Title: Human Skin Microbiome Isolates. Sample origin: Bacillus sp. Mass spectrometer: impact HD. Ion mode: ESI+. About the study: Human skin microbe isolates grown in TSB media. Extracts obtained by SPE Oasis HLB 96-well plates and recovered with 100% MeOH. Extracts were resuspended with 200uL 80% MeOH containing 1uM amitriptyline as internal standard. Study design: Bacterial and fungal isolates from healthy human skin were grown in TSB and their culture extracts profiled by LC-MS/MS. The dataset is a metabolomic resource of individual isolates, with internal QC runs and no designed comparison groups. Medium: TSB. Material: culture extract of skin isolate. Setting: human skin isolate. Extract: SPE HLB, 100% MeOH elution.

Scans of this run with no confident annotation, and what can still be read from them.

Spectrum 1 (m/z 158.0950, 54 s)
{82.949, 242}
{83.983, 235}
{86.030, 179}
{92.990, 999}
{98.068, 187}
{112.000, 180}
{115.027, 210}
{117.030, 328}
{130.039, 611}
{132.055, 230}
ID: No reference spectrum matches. No confident formula.

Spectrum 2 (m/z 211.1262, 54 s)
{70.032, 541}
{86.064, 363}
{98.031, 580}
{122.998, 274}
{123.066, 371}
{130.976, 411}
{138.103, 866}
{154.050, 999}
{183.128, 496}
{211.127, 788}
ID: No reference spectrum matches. No confident formula.

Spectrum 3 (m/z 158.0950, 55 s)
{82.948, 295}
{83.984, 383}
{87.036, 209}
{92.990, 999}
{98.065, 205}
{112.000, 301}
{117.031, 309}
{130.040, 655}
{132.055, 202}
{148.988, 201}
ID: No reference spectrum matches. No confident formula.

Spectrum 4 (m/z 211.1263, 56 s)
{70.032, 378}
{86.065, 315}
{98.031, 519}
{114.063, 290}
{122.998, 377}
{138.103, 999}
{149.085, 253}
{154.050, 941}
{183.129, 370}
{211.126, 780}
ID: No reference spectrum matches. No confident formula.

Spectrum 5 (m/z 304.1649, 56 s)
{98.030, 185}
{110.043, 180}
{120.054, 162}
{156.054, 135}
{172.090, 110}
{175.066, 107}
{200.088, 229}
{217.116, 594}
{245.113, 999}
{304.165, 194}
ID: Likely magnesium adduct ion: MgC14H29O3Cl+. Estimated probability 0.91.

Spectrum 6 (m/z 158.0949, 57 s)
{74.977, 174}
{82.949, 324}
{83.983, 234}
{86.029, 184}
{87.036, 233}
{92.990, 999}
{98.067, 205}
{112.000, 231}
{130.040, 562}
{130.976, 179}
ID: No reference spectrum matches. No confident formula.

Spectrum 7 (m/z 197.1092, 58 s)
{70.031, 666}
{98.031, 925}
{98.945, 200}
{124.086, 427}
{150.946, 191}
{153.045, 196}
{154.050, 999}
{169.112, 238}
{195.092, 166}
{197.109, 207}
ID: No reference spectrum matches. No confident formula.

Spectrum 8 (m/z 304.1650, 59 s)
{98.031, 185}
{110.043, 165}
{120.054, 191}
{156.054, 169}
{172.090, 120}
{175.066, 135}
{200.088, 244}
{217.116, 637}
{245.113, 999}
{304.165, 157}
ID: Likely magnesium adduct ion: MgC14H29O3Cl+. Estimated probability 0.91.
